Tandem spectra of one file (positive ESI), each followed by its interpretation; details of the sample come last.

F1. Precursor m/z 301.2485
81.0701,2% = C6H9+
84.0444,5% = C4H6NO+
85.0523,6%
86.0601,11% = C4H8NO+
102.0549,1% = C4H8NO2+ (C12H25NO lost)
116.1070,2% = C6H14NO+ (C10H19NO2 lost)
123.1168,1% = C9H15+ (C7H18N2O3 lost)
163.0726,2%
168.1380,3% = C10H18NO+ (C6H15NO2 lost)
224.1644,3% = C13H22NO2+ (C3H11NO lost)
242.1749,19% = C13H24NO3+ (C3H9N lost)
255.1567,2%
301.2483,100% = C16H33N2O3+ (precursor)
Assignment: Ion formula probably C16H33N2O3+. Estimated probability 0.84. RT = 184 s

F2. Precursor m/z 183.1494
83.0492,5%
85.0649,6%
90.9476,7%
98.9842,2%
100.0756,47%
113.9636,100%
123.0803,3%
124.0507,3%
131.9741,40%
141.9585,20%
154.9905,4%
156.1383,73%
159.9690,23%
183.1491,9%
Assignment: Ion formula C10H19N2O+; adduct and structure open. A better scan would help confirm this. Much of the strong signal is not assigned to this ion. RT = 185 s

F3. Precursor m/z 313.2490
127.1115,3%
184.1693,100% = C11H22NO+ (C6H11NO2 lost)
192.9100,2%
248.9000,8%
253.2272,22% = C15H29N2O+ (C2H4O2 lost)
266.9102,6%
313.2481,45% = C17H33N2O3+ (precursor)
Assignment: Ion formula probably C17H33N2O3+. Estimated probability 0.75. RT = 185 s

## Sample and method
Source: Tunicata
Mass spectrometer: Q Exactive
Preparation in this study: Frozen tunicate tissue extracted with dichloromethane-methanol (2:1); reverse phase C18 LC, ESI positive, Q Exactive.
This injection: strain: Didemnum sp 006 RSA SPN Brightorangecrust; extract: dichloromethane-methanol (2:1); method: C18 reverse phase, ESI positive, Q Exactive; material: tunicate tissue
Dataset: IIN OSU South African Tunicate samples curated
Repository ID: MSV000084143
